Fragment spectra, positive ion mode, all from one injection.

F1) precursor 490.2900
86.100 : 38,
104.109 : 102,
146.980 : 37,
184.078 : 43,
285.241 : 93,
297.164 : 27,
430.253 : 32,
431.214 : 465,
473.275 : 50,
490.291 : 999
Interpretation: Best ion formula, uncertain: C22H46NNaO7P+. This scan alone may not settle the call. tR 1.1 min.

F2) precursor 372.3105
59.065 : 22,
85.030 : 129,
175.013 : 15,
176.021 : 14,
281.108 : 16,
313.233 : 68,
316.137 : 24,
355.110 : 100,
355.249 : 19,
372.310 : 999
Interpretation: Ion formula C21H42NO4+; adduct and structure open. tR 1.0 min.

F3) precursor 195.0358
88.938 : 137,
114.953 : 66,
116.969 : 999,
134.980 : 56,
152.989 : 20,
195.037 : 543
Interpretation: Reads as inorganic or metal-containing ion. tR 1.1 min.

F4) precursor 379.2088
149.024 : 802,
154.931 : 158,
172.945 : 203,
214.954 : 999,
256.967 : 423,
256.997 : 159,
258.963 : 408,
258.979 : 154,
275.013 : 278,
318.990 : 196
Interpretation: Unknown. tR 1.1 min.

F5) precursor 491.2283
117.012 : 47,
147.022 : 46 "C5H8O3P+",
165.032 : 107 "C5H10O4P+",
183.042 : 156,
229.002 : 387 "C5H11O6P2+",
379.108 : 81 "C15H25O7P2+",
435.170 : 999 "C19H33O7P2+",
491.231 : 128 "precursor"
Interpretation: Best ion formula, uncertain: C23H41O7P2+. Likely class: Benzene and substituted derivatives. tR 2.0 min.

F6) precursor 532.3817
89.057 : 24,
121.067 : 21,
165.095 : 45,
209.116 : 31 "C12H17O3+",
233.189 : 41 "C16H25O+ (piece *CCOc1ccc(C(C)(C)CC(C)(C)C)cc1)",
277.213 : 53,
403.234 : 100 "C20H35O8+ (piece *c1ccc(OCCOCCOCCOCCOCCOCCOCCO)cc1)",
476.246 : 41,
515.358 : 268 "C28H51O8+",
532.387 : 999 "precursor"
Interpretation: [M+NH4]+ of C28H50O8, probably CC(C)(C)CC(C)(C)c1ccc(OCCOCCOCCOCCOCCOCCOCCO)cc1. Likely class: Benzene and substituted derivatives. tR 1.2 min.
Structure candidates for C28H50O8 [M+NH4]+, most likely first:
CC(C)(C)CC(C)(C)c1ccc(OCCOCCOCCOCCOCCOCCOCCO)cc1 (0.71)
CCCCCC(C)(C)c1ccc(OCCOCCOCCOCCOCCOCCOCCO)cc1 (0.03)
not listed (0.26)

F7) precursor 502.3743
133.086 : 75,
165.092 : 65 "C10H13O2+",
247.206 : 58 "C17H27O+",
291.230 : 117,
330.282 : 77,
359.209 : 260 "C18H31O7+",
361.273 : 485,
484.281 : 287,
485.347 : 715 "C27H49O7+",
502.372 : 999 "precursor"
Interpretation: Tentatively CCCCCCCCCc1ccc(OCCOCCOCCOCCOCCOCCO)cc1 or a related isomer (C27H48O7, [M+NH4]+). tR 1.5 min.
Structure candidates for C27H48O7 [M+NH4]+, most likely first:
CCCCCCCCCc1ccc(OCCOCCOCCOCCOCCOCCO)cc1 (0.37)
CCCCCCC(C)(C)c1ccc(OCCOCCOCCOCCOCCOCCO)cc1 (0.05)
CCC(C)CCC(CC)c1ccc(OCCOCCOCCOCCOCCOCCO)cc1 (0.04)
CCCCCC(C)(CC)c1ccc(OCCOCCOCCOCCOCCOCCO)cc1 (0.03)
not listed (0.51)

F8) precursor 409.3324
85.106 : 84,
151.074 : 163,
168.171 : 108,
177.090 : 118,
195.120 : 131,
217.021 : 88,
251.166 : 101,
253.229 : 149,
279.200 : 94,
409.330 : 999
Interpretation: No annotation. tR 2.0 min.

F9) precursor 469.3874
291.231 : 149,
349.345 : 84 "C24H45O+",
367.357 : 100 "C24H47O2+",
391.353 : 44,
397.346 : 94 "C28H45O+",
405.376 : 86 "C27H49O2+",
415.356 : 754 "C28H47O2+",
433.367 : 831 "C28H49O3+",
451.375 : 176,
469.389 : 999 "precursor"
Interpretation: Likely formula C28H52O5 ([M+H]+, ion C28H53O5+). tR 1.6 min.

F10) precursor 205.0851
85.001 : 172,
103.004 : 47,
145.004 : 168,
145.057 : 56,
149.025 : 999 "C8H5O3+",
163.973 : 119
Interpretation: Best ion formula, uncertain: C12H13O3+. tR 1.2 min.
Structure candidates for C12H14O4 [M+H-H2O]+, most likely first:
Monobutyl phthalate, CCCCOC(=O)c1ccccc1C(=O)O (0.24)
not listed (0.76)

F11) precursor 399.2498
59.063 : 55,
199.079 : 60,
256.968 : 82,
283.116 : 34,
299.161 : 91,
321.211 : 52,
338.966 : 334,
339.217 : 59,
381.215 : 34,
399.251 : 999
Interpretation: Best ion formula, uncertain: C23H36NaO4+. This scan alone may not settle the call. tR 1.1 min.

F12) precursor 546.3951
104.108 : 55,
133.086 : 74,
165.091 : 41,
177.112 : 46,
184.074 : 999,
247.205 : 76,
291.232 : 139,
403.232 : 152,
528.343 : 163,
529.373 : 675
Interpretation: Precursor loses NH3 to 529.373. Fragments with one fitting formula: 104.108 C5H14NO+. tR 1.5 min.

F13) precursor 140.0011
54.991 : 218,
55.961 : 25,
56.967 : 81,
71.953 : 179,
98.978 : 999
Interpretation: Reads as inorganic or metal-containing ion. tR 1.3 min.

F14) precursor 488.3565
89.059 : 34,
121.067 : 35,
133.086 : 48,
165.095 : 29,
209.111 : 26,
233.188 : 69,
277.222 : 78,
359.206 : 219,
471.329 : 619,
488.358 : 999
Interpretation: Best ion formula, uncertain: C26H50NO7+. The call may need more than this one scan. tR 1.2 min.

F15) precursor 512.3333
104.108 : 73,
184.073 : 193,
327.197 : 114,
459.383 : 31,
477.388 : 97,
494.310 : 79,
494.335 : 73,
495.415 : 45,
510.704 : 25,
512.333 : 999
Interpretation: Best ion formula, uncertain: C24H51NO8P+. tR 1.3 min.

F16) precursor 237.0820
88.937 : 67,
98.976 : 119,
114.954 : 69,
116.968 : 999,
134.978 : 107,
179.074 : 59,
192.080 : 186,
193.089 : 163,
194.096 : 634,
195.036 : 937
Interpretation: Probably not a sample metabolite as such: calcium adduct ion, CaC8H21O3S+. This scan alone may not settle the call. tR 1.1 min.

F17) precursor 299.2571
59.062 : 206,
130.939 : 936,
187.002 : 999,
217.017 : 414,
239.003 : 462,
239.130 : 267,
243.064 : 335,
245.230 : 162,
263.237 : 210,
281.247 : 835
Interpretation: Best ion formula, uncertain: C18H35O3+. Some main peaks are unassigned, so the spectrum may be mixed. tR 1.1 min.

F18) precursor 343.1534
57.078 : 25,
59.060 : 52,
105.034 : 310 "C7H5O+",
163.076 : 999 "C10H11O2+",
234.059 : 39,
251.072 : 40,
261.110 : 54
Interpretation: Tentatively Di(propylene glycol) dibenzoate, CC(COCC(C)OC(=O)c1ccccc1)OC(=O)c1ccccc1 (C20H22O5, [M+H]+). tR 1.0 min.
Structure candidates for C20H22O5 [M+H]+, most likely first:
Di(propylene glycol) dibenzoate, CC(COCC(C)OC(=O)c1ccccc1)OC(=O)c1ccccc1 (0.68)
2-(2-benzoyloxypropoxy)propyl benzoate, CC(COC(=O)c1ccccc1)OCC(C)OC(=O)c1ccccc1 (0.09)
3-(3-benzoyloxypropoxy)propyl benzoate, O=C(OCCCOCCCOC(=O)c1ccccc1)c1ccccc1 (0.08)
2-(1-benzoyloxypropan-2-yloxy)propyl benzoate, CC(COC(=O)c1ccccc1)OC(C)COC(=O)c1ccccc1 (0.08)
not listed (0.07)

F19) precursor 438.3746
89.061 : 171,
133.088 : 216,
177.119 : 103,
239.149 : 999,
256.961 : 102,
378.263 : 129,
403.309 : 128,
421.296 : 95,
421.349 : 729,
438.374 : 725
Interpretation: Precursor loses NH3 to 421.349. tR 1.2 min.

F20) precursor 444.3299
121.065 : 90 "C8H9O+",
133.088 : 142,
165.091 : 100 "C10H13O2+",
233.190 : 82 "C16H25O+ (piece *CCOc1ccc(C(C)(C)CC(C)(C)C)cc1)",
277.218 : 75,
315.181 : 606 "C16H27O6+ (piece *c1ccc(OCCOCCOCCOCCOCCO)cc1)",
391.311 : 112 "C24H41NO3+•",
427.239 : 62,
427.305 : 753 "C24H43O6+",
444.333 : 999 "precursor"
Interpretation: [M+NH4]+ of C24H42O6, probably CC(C)(C)CC(C)(C)c1ccc(OCCOCCOCCOCCOCCO)cc1. tR 1.2 min.
Structure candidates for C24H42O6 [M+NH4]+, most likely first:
CC(C)(C)CC(C)(C)c1ccc(OCCOCCOCCOCCOCCO)cc1 (0.76)
not listed (0.24)

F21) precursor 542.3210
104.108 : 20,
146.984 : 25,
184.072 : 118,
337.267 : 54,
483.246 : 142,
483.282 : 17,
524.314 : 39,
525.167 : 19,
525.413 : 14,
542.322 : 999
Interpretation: Ion formula C28H49NO7P+; adduct and structure open. This scan alone may not settle the call. tR 1.2 min.

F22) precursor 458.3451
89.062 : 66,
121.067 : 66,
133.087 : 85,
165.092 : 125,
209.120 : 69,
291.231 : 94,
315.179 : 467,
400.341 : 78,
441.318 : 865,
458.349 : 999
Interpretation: Best ion formula, uncertain: C25H48NO6+. This ion alone may not settle the call. tR 1.7 min.

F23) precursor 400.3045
57.072 : 57,
89.059 : 79,
121.064 : 166 "C8H9O+",
133.086 : 72,
165.092 : 179 "C10H13O2+",
209.118 : 79 "C12H17O3+",
271.155 : 999 "C14H23O5+",
277.218 : 98,
383.281 : 938 "C22H39O5+",
400.305 : 723 "precursor"
Interpretation: Tentatively Triton X-45(n=4), CC(C)(C)CC(C)(C)c1ccc(OCCOCCOCCOCCO)cc1 (C22H38O5, [M+NH4]+). tR 1.3 min.
Structure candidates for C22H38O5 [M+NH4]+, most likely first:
Triton X-45(n=4), CC(C)(C)CC(C)(C)c1ccc(OCCOCCOCCOCCO)cc1 (0.69)
CCCCCC(C)(C)c1ccc(OCCOCCOCCOCCO)cc1 (0.03)
not listed (0.28)

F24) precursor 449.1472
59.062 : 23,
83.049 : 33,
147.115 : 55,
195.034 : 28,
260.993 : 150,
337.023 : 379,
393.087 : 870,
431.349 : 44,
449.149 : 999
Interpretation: Formula candidates: C20H25N4O6S+, score 0.18; C24H27NaO5P+, score 0.10. Precursor loses C4H8 to 393.087. tR 1.0 min.

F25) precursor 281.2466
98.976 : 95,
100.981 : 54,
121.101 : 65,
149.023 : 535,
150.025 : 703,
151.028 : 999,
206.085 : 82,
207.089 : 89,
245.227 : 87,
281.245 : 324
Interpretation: Best ion formula, uncertain: C18H33O2+. This scan alone may not settle the call. Some main peaks are unassigned, so the spectrum may be mixed. tR 1.2 min.

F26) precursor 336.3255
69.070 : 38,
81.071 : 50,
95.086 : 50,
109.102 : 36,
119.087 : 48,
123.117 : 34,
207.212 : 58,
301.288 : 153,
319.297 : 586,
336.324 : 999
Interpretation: Fragments with one fitting formula: 123.117 C9H15+, 119.087 C9H11+, 109.102 C8H13+, 95.086 C7H11+, 81.071 C6H9+, 69.070 C5H9+. tR 2.1 min.

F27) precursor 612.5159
279.231 : 66 "C18H31O2+",
391.354 : 101,
403.354 : 49,
405.373 : 106 "C27H49O2+",
435.351 : 113,
463.382 : 49,
559.475 : 457 "C36H63O4+",
577.481 : 999 "C36H65O5+",
595.492 : 462 "C36H67O6+",
612.523 : 56 "precursor"
Interpretation: Likely formula C36H66O6 ([M+NH4]+, ion C36H70NO6+). tR 2.2 min.

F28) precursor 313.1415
59.064 : 38,
91.056 : 848,
149.024 : 999 "C8H5O3+",
205.085 : 305 "C12H13O3+",
295.235 : 65,
296.258 : 33
Interpretation: Likely Benzyl butyl phthalate, CCCCOC(=O)c1ccccc1C(=O)OCc1ccccc1 or a close isomer (C19H20O4, [M+H]+). Likely class: Benzene and substituted derivatives. This scan alone may not settle the call. tR 1.1 min.
Structure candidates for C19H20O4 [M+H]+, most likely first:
Benzyl butyl phthalate, CCCCOC(=O)c1ccccc1C(=O)OCc1ccccc1 (0.80)
not listed (0.20)

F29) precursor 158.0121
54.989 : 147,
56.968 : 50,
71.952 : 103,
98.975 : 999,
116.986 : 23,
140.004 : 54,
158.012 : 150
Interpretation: Reads as inorganic or metal-containing ion. tR 1.3 min.

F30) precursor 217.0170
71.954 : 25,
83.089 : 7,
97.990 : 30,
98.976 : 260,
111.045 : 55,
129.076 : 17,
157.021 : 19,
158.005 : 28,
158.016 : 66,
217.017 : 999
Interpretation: Formula candidates: C9H11ClO2P+, score 0.18. Fragments with one fitting formula: 111.045 C6H7O2+. tR 1.0 min.

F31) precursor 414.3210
121.064 : 168 "C8H9O+",
165.091 : 158 "C10H13O2+",
209.120 : 84,
247.209 : 78,
271.153 : 999 "C14H23O5+",
291.232 : 165,
294.182 : 202,
354.206 : 104,
397.297 : 861 "C23H41O5+",
414.325 : 580 "precursor"
Interpretation: Likely formula C23H40O5 ([M+NH4]+, ion C23H44NO5+). This scan alone may not settle the call. tR 1.7 min.
Structure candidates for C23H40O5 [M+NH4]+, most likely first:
CCCCCCC(C)(C)c1ccc(OCCOCCOCCOCCO)cc1 (0.30)
not listed (0.70)

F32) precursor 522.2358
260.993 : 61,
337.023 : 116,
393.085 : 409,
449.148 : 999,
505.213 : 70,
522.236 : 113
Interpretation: Formula candidates: C23H40NO10S+, score 0.33. tR 1.0 min.

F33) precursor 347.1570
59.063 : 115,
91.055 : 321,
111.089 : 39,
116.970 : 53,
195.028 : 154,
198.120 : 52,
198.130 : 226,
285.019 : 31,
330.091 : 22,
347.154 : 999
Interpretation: Formula candidates: C22H23N2S+, score 0.15. Fragments with one fitting formula: 91.055 C7H7+. Possible markers: 91.055 (benzyl or tropylium). tR 1.0 min.

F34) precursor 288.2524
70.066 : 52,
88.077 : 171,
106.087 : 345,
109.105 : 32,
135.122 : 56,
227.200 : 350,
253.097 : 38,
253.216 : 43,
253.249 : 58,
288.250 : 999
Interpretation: Formula candidates: C16H34NO3+, score 0.65. If right, neutral C16H33NO3, [M+H]+. Under C16H34NO3+: assigned ions: 253.216 C16H29O2+, 227.200 C14H27O2+, 106.087 C4H12NO2+, 88.077 C4H10NO+, 70.066 C4H8N+. Precursor loses H2O + NH3 to 253.216. tR 1.0 min.

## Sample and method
Sample origin: Homo sapiens
Method: positive mode QTOF
Material: fasted plasma
Clinical group: bipolar disorder (type I)
Project: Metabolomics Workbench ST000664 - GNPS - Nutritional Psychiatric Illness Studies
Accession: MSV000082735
